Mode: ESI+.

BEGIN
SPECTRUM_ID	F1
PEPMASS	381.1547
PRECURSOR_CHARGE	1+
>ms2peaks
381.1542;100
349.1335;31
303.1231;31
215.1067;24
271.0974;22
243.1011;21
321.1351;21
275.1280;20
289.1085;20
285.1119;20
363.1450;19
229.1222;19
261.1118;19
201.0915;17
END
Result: Likely formula C19H24O8 ([M+H]+, ion C19H25O8+). Elutes at 340 s.
Assigned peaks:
381.1542 = C19H25O8+ (precursor)
363.1450 = C19H23O7+ loss of H2O
321.1351 = C17H21O6+ loss of C2H4O2
303.1231 = C17H19O5+ loss of C2H6O3
289.1085 = C16H17O5+ loss of C3H8O3
275.1280 = C16H19O4+
271.0974 = C16H15O4+
229.1222 = C15H17O2+
215.1067 = C14H15O2+
201.0915 = C13H13O2+

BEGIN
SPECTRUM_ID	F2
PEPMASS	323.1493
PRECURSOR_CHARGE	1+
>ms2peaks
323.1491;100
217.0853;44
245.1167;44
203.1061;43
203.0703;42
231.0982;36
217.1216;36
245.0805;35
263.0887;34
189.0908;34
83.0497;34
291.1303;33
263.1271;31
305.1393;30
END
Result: Likely formula C17H22O6 ([M+H]+, ion C17H23O6+). This scan alone may not settle the call. Elutes at 341 s.
Assigned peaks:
323.1491 = C17H23O6+ (precursor)
305.1393 = C17H21O5+ loss of H2O
203.0703 = C12H11O3+
189.0908 = C12H13O2+
83.0497 = C5H7O+

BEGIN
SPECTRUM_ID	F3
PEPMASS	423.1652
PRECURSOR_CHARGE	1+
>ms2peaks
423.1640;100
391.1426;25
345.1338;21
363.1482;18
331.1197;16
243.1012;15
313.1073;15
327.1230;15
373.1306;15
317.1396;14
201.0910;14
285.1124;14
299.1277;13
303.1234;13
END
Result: Ion formula probably C21H27O9+. Elutes at 342 s.
Assigned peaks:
423.1640 = C21H27O9+ (precursor)
345.1338 = C19H21O6+ loss of C2H6O3
331.1197 = C18H19O6+ loss of C3H8O3
327.1230 = C19H19O5+ loss of C2H8O4
317.1396 = C18H21O5+
313.1073 = C18H17O5+
303.1234 = C17H19O5+
299.1277 = C18H19O4+
285.1124 = C17H17O4+
201.0910 = C13H13O2+

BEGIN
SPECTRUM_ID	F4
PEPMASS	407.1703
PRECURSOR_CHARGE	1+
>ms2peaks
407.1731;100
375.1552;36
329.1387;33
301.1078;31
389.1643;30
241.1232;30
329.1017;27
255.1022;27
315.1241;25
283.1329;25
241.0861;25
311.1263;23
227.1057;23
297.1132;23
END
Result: Likely formula C21H26O8 ([M+H]+, ion C21H27O8+). Likely class: Prenol lipids. Elutes at 343 s.
Possible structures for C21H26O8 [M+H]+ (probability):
Ailantinol A, COC(=O)C(C)C1CC(=O)OC2CC3C(C)=CC(=O)C(O)C3(C)C3C(=O)OCC213 0.44
COC(=O)CC1C(C)C(=O)OC2CC3C(C)=CC(=O)C(O)C3(C)C3C(=O)OCC213 0.12
something else 0.44
Assigned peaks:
407.1731 = C21H27O8+ (precursor)
329.1387 = C19H21O5+ loss of C2H6O3
315.1241 = C18H19O5+ loss of C3H8O3
301.1078 = C17H17O5+
297.1132 = C18H17O4+
283.1329 = C18H19O3+
255.1022 = C16H15O3+
241.1232 = C16H17O2+
241.0861 = C15H13O3+

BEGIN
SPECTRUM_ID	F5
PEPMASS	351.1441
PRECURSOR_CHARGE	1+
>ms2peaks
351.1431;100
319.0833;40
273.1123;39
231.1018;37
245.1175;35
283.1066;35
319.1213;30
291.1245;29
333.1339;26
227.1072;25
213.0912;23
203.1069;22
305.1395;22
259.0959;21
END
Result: Likely formula C18H22O7 ([M+H]+, ion C18H23O7+). Elutes at 344 s.
Assigned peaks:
351.1431 = C18H23O7+ (precursor)
333.1339 = C18H21O6+ loss of H2O
305.1395 = C17H21O5+ loss of CH2O2
291.1245 = C16H19O5+ loss of C2H4O2
273.1123 = C16H17O4+ loss of C2H6O3
245.1175 = C15H17O3+
231.1018 = C14H15O3+
227.1072 = C15H15O2+
213.0912 = C14H13O2+
203.1069 = C13H15O2+

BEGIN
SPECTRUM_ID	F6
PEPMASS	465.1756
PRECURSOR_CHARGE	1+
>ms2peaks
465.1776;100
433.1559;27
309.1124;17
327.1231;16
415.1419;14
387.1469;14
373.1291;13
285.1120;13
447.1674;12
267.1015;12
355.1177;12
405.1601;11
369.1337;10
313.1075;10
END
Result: Composition C23H29O10+; not identified further. Elutes at 346 s.
Assigned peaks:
465.1776 = C23H29O10+ (precursor)
447.1674 = C23H27O9+ loss of H2O
373.1291 = C20H21O7+ loss of C3H8O3
369.1337 = C21H21O6+ loss of C2H8O4
355.1177 = C20H19O6+
327.1231 = C19H19O5+
313.1075 = C18H17O5+
285.1120 = C17H17O4+
267.1015 = C17H15O3+

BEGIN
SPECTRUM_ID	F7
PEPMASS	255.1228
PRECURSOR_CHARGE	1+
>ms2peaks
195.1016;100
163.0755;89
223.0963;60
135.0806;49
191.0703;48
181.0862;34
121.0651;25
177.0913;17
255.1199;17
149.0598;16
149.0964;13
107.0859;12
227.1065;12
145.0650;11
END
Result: Likely formula C13H18O5 ([M+H]+, ion C13H19O5+). Elutes at 347 s.
Assigned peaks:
223.0963 = C12H15O4+ loss of CH4O
195.1016 = C11H15O3+ loss of C2H4O2
191.0703 = C11H11O3+ loss of C2H8O2
181.0862 = C10H13O3+ loss of C3H6O2
177.0913 = C11H13O2+ loss of C2H6O3
163.0755 = C10H11O2+ loss of C3H8O3
149.0964 = C10H13O+
149.0598 = C9H9O2+
145.0650 = C10H9O+
135.0806 = C9H11O+
121.0651 = C8H9O+
107.0859 = C8H11+

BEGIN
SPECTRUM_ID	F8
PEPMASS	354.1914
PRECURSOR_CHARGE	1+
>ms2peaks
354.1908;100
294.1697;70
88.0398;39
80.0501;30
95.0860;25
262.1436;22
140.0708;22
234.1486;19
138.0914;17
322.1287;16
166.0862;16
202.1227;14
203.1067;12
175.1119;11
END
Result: Likely formula C18H27NO6 ([M+H]+, ion C18H28NO6+). Elutes at 348 s.
Possible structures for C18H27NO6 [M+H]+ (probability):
COC(=O)CC1C(C(C)=CC=CC(C)C(=O)OC)CNC1C(=O)OC (in silico) 0.14
something else 0.86
Assigned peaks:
354.1908 = C18H28NO6+ (precursor)
262.1436 = C15H20NO3+ loss of C3H8O3
234.1486 = C14H20NO2+
203.1067 = C13H15O2+
202.1227 = C13H16NO+
175.1119 = C12H15O+
166.0862 = C9H12NO2+
140.0708 = C7H10NO2+
138.0914 = C8H12NO+
95.0860 = C7H11+
88.0398 = C3H6NO2+
80.0501 = C5H6N+

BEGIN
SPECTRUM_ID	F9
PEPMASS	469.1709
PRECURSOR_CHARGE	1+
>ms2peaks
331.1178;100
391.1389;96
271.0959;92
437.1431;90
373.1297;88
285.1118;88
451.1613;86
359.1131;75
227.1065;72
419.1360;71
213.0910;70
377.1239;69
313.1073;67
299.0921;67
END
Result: Ion formula probably C22H29O11+. Elutes at 351 s.
Assigned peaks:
451.1613 = C22H27O10+ loss of H2O
419.1360 = C21H23O9+ loss of CH6O2
391.1389 = C20H23O8+ loss of C2H6O3
377.1239 = C19H21O8+ loss of C3H8O3
373.1297 = C20H21O7+ loss of C2H8O4
359.1131 = C19H19O7+
331.1178 = C18H19O6+
227.1065 = C15H15O2+
213.0910 = C14H13O2+

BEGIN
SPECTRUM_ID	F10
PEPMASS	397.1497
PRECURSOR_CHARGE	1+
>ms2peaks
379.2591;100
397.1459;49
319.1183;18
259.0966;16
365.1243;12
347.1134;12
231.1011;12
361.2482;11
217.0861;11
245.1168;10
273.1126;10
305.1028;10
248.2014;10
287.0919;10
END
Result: Likely formula C19H24O9 ([M+H]+, ion C19H25O9+). Elutes at 351 s.

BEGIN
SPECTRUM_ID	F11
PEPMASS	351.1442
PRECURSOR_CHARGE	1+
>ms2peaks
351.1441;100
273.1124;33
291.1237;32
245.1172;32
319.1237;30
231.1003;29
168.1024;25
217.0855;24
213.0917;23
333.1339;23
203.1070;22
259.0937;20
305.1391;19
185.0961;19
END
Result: Likely formula C18H22O7 ([M+H]+, ion C18H23O7+). Elutes at 353 s.
Assigned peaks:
351.1441 = C18H23O7+ (precursor)
333.1339 = C18H21O6+ loss of H2O
305.1391 = C17H21O5+ loss of CH2O2
291.1237 = C16H19O5+ loss of C2H4O2
273.1124 = C16H17O4+ loss of C2H6O3
245.1172 = C15H17O3+
213.0917 = C14H13O2+
203.1070 = C13H15O2+
185.0961 = C13H13O+

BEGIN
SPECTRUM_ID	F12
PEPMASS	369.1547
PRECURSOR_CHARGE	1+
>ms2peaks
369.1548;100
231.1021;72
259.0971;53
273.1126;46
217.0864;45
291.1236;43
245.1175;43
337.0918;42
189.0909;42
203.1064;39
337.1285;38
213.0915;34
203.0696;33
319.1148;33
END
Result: Likely formula C18H24O8 ([M+H]+, ion C18H25O8+). Elutes at 353 s.
Assigned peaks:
369.1548 = C18H25O8+ (precursor)
337.1285 = C17H21O7+ loss of CH4O
291.1236 = C16H19O5+ loss of C2H6O3
273.1126 = C16H17O4+ loss of C2H8O4
259.0971 = C15H15O4+
245.1175 = C15H17O3+
231.1021 = C14H15O3+
217.0864 = C13H13O3+
203.1064 = C13H15O2+
189.0909 = C12H13O2+

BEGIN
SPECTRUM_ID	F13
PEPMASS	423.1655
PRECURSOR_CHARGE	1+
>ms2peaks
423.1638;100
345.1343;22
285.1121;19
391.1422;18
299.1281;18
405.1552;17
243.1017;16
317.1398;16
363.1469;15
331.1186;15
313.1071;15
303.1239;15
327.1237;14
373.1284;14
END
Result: Likely formula C21H26O9 ([M+H]+, ion C21H27O9+). Elutes at 354 s.
Assigned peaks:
423.1638 = C21H27O9+ (precursor)
405.1552 = C21H25O8+ loss of H2O
373.1284 = C20H21O7+ loss of CH6O2
345.1343 = C19H21O6+ loss of C2H6O3
331.1186 = C18H19O6+ loss of C3H8O3
327.1237 = C19H19O5+ loss of C2H8O4
317.1398 = C18H21O5+
313.1071 = C18H17O5+
303.1239 = C17H19O5+
299.1281 = C18H19O4+
285.1121 = C17H17O4+
243.1017 = C15H15O3+

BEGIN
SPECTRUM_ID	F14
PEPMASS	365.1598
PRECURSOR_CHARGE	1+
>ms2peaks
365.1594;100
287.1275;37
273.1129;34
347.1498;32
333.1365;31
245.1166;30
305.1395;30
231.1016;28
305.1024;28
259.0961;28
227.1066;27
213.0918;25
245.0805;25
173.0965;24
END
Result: Likely formula C19H24O7 ([M+H]+, ion C19H25O7+). Elutes at 354 s.
Assigned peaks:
365.1594 = C19H25O7+ (precursor)
347.1498 = C19H23O6+ loss of H2O
305.1395 = C17H21O5+ loss of C2H4O2
305.1024 = C16H17O6+ loss of C3H8O
273.1129 = C16H17O4+ loss of C3H8O3
231.1016 = C14H15O3+
227.1066 = C15H15O2+
213.0918 = C14H13O2+
173.0965 = C12H13O+

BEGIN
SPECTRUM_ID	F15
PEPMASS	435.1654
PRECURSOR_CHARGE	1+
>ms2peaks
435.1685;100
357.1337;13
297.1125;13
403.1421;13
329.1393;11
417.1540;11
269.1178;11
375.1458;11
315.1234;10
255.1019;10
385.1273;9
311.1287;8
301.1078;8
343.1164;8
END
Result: Likely formula C22H26O9 ([M+H]+, ion C22H27O9+). Elutes at 355 s.
Assigned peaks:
435.1685 = C22H27O9+ (precursor)
375.1458 = C20H23O7+ loss of C2H4O2
357.1337 = C20H21O6+ loss of C2H6O3
329.1393 = C19H21O5+
315.1234 = C18H19O5+
311.1287 = C19H19O4+
301.1078 = C17H17O5+
297.1125 = C18H17O4+
269.1178 = C17H17O3+
255.1019 = C16H15O3+

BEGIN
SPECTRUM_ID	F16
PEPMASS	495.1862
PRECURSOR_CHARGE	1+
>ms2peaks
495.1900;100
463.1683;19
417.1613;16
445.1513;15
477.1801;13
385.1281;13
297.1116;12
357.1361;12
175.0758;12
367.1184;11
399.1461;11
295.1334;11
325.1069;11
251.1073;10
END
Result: Ion formula probably C24H31O11+. Elutes at 355 s.
Assigned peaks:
495.1900 = C24H31O11+ (precursor)
445.1513 = C23H25O9+ loss of CH6O2
399.1461 = C22H23O7+ loss of C2H8O4
385.1281 = C21H21O7+
367.1184 = C21H19O6+
295.1334 = C19H19O3+
251.1073 = C17H15O2+
175.0758 = C11H11O2+

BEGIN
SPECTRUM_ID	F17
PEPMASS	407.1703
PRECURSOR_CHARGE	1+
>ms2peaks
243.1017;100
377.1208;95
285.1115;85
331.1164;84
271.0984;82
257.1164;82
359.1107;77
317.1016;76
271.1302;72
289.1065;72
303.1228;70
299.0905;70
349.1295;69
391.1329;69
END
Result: Ion formula probably C21H27O8+. Elutes at 356 s.

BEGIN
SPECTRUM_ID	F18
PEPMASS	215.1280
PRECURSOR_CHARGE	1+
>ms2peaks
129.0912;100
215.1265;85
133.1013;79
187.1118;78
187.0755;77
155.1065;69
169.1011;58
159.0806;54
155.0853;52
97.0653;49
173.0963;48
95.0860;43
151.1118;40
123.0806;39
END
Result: Ion formula probably C11H19O4+. Elutes at 358 s.
Assigned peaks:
215.1265 = C11H19O4+ (precursor)
155.1065 = C9H15O2+ loss of C2H4O2
151.1118 = C10H15O+ loss of CH2O2 + H2O
133.1013 = C10H13+ loss of CH6O4
129.0912 = C7H13O2+ loss of C4H6O2
123.0806 = C8H11O+ loss of C3H8O3
97.0653 = C6H9O+
95.0860 = C7H11+

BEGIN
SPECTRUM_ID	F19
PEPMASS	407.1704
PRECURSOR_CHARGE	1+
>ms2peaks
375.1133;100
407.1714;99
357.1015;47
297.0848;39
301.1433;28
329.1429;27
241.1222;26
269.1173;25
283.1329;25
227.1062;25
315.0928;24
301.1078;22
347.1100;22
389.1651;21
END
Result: Likely formula C21H26O8 ([M+H]+, ion C21H27O8+). Elutes at 365 s.

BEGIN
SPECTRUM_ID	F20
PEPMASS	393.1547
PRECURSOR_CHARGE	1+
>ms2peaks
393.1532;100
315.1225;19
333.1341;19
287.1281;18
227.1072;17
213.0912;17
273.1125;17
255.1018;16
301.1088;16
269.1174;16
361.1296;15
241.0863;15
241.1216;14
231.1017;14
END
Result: Composition C20H25O8+; not identified further. Elutes at 365 s.
Assigned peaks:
393.1532 = C20H25O8+ (precursor)
361.1296 = C19H21O7+ loss of CH4O
333.1341 = C18H21O6+ loss of C2H4O2
301.1088 = C17H17O5+ loss of C3H8O3
287.1281 = C17H19O4+
273.1125 = C16H17O4+
269.1174 = C17H17O3+
255.1018 = C16H15O3+
241.0863 = C15H13O3+
231.1017 = C14H15O3+
227.1072 = C15H15O2+
213.0912 = C14H13O2+

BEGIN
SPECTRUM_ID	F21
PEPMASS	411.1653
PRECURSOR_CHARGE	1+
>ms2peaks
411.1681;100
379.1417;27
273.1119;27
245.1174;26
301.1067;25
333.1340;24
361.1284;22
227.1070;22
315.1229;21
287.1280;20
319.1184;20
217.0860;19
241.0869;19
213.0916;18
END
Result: Likely formula C20H26O9 ([M+H]+, ion C20H27O9+). Elutes at 366 s.
Assigned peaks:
411.1681 = C20H27O9+ (precursor)
361.1284 = C19H21O7+ loss of CH6O2
333.1340 = C18H21O6+ loss of C2H6O3
319.1184 = C17H19O6+ loss of C3H8O3
315.1229 = C18H19O5+ loss of C2H8O4
287.1280 = C17H19O4+
245.1174 = C15H17O3+
227.1070 = C15H15O2+
217.0860 = C13H13O3+
213.0916 = C14H13O2+

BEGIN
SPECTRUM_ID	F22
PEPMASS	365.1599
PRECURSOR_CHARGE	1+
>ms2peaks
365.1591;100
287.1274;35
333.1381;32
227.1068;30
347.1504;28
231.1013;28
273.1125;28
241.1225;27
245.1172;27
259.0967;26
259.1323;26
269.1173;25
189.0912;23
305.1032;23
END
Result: Likely formula C19H24O7 ([M+H]+, ion C19H25O7+). Elutes at 367 s.
Assigned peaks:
365.1591 = C19H25O7+ (precursor)
347.1504 = C19H23O6+ loss of H2O
305.1032 = C16H17O6+ loss of C3H8O
273.1125 = C16H17O4+ loss of C3H8O3
269.1173 = C17H17O3+ loss of C2H8O4
259.0967 = C15H15O4+
245.1172 = C15H17O3+
241.1225 = C16H17O2+
231.1013 = C14H15O3+
227.1068 = C15H15O2+
189.0912 = C12H13O2+

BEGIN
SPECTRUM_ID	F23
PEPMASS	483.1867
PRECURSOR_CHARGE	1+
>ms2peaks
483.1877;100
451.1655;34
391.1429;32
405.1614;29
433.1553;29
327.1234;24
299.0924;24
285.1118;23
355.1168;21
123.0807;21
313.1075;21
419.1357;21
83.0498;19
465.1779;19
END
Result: Ion formula probably C23H31O11+. This ion alone may not settle the call. Elutes at 368 s.
Assigned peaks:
483.1877 = C23H31O11+ (precursor)
465.1779 = C23H29O10+ loss of H2O
419.1357 = C21H23O9+ loss of C2H8O2
123.0807 = C8H11O+
83.0498 = C5H7O+

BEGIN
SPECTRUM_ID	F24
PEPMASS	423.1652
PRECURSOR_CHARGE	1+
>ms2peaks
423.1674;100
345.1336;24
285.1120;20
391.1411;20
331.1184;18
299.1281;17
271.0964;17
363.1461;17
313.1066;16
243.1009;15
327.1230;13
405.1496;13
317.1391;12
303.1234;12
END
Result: Likely formula C21H26O9 ([M+H]+, ion C21H27O9+). Elutes at 368 s.
Assigned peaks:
423.1674 = C21H27O9+ (precursor)
391.1411 = C20H23O8+ loss of CH4O
345.1336 = C19H21O6+ loss of C2H6O3
331.1184 = C18H19O6+ loss of C3H8O3
327.1230 = C19H19O5+ loss of C2H8O4
317.1391 = C18H21O5+
303.1234 = C17H19O5+
299.1281 = C18H19O4+
285.1120 = C17H17O4+
271.0964 = C16H15O4+

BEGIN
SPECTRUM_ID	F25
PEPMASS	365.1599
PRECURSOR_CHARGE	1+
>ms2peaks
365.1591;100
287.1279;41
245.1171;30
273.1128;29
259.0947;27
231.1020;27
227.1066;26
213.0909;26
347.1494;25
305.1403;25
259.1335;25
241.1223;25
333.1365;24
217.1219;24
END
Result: Likely formula C19H24O7 ([M+H]+, ion C19H25O7+). Elutes at 373 s.
Assigned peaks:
365.1591 = C19H25O7+ (precursor)
347.1494 = C19H23O6+ loss of H2O
287.1279 = C17H19O4+ loss of C2H6O3
273.1128 = C16H17O4+ loss of C3H8O3
259.1335 = C16H19O3+
245.1171 = C15H17O3+
241.1223 = C16H17O2+
231.1020 = C14H15O3+
227.1066 = C15H15O2+
213.0909 = C14H13O2+

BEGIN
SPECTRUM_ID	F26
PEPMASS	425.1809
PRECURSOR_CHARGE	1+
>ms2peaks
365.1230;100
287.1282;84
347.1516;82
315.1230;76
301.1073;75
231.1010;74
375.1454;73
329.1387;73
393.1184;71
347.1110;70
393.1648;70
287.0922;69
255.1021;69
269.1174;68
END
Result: Composition C21H29O9+; not identified further. Elutes at 375 s.
Assigned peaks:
375.1454 = C20H23O7+ loss of CH6O2
329.1387 = C19H21O5+ loss of C2H8O4
315.1230 = C18H19O5+
287.1282 = C17H19O4+

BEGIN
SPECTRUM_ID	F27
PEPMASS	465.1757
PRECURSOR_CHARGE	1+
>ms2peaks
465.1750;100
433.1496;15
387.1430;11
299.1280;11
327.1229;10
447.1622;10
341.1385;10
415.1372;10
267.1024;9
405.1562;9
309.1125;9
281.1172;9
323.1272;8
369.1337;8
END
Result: Likely formula C23H28O10 ([M+H]+, ion C23H29O10+). Elutes at 376 s.
Assigned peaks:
465.1750 = C23H29O10+ (precursor)
433.1496 = C22H25O9+ loss of CH4O
405.1562 = C21H25O8+ loss of C2H4O2
369.1337 = C21H21O6+ loss of C2H8O4
341.1385 = C20H21O5+
327.1229 = C19H19O5+
299.1280 = C18H19O4+
281.1172 = C18H17O3+
267.1024 = C17H15O3+

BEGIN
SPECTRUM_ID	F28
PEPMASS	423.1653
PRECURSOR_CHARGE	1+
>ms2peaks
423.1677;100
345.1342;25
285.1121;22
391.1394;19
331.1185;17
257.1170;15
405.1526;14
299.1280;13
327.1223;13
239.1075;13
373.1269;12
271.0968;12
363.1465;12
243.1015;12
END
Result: Likely formula C21H26O9 ([M+H]+, ion C21H27O9+). Elutes at 376 s.
Assigned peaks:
423.1677 = C21H27O9+ (precursor)
391.1394 = C20H23O8+ loss of CH4O
345.1342 = C19H21O6+ loss of C2H6O3
331.1185 = C18H19O6+ loss of C3H8O3
299.1280 = C18H19O4+
285.1121 = C17H17O4+
271.0968 = C16H15O4+
243.1015 = C15H15O3+
239.1075 = C16H15O2+

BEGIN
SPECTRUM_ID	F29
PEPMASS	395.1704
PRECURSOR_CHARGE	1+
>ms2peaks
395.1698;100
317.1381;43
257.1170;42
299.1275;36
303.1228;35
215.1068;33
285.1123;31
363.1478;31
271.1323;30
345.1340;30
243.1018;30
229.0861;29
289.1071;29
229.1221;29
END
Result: Likely formula C20H26O8 ([M+H]+, ion C20H27O8+). Elutes at 377 s.
Assigned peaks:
395.1698 = C20H27O8+ (precursor)
345.1340 = C19H21O6+ loss of CH6O2
303.1228 = C17H19O5+ loss of C3H8O3
289.1071 = C16H17O5+
285.1123 = C17H17O4+
257.1170 = C16H17O3+
243.1018 = C15H15O3+
229.1221 = C15H17O2+
229.0861 = C14H13O3+
215.1068 = C14H15O2+

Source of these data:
Source given for the study: dissolved organic matter
Instrument: Q Exactive Plus
Preparation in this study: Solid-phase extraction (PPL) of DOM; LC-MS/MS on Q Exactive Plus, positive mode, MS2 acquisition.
Run details: material: dissolved organic matter, PPL extract
Study: NIOZ data for DOM interlaboratory study
